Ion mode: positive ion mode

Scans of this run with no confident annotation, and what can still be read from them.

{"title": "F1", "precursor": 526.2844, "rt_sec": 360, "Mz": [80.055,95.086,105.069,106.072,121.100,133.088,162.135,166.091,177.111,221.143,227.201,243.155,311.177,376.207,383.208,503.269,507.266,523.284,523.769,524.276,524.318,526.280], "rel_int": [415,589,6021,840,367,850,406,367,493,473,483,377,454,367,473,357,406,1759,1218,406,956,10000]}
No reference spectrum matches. No confident formula. By mass alone: 121.100 C9H13+, 105.069 C8H9+.

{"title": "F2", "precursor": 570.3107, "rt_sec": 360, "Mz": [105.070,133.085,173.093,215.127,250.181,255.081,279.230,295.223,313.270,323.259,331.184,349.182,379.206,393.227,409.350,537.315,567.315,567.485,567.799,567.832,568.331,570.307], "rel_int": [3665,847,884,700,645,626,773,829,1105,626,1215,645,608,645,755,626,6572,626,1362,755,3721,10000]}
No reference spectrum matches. No confident formula. By mass alone: 105.070 C8H9+.

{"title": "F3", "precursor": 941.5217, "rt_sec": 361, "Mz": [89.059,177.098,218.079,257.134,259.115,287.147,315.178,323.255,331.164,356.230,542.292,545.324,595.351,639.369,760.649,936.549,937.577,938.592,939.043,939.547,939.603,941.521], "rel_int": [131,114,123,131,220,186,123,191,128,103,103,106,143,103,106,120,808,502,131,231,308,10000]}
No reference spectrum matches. No confident formula. By mass alone: 89.059 C4H9O2+. Commonly read as 89.059 (polyethylene glycol unit), though other structures fit.

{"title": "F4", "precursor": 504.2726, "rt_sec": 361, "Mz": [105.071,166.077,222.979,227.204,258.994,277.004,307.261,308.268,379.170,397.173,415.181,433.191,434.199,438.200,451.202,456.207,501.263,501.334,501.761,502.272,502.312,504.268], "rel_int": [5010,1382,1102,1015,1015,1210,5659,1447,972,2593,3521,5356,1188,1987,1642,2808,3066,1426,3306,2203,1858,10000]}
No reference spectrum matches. No confident formula.

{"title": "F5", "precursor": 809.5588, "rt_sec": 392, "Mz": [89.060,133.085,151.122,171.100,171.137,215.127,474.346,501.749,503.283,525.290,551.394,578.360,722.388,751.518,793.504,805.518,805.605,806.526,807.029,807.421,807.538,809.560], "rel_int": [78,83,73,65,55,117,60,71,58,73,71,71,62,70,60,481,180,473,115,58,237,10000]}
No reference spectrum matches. No confident formula. By mass alone: 151.122 C9H15N2+, 89.060 C4H9O2+. Commonly read as 89.060 (polyethylene glycol unit), though other structures fit.

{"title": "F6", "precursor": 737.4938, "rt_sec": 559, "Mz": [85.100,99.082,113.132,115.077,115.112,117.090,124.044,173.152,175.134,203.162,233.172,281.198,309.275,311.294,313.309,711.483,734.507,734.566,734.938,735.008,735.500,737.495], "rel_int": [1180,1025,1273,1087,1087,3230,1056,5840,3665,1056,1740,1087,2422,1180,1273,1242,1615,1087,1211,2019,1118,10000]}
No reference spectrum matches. No confident formula. By mass alone: 115.112 C7H15O+, 113.132 C8H17+.
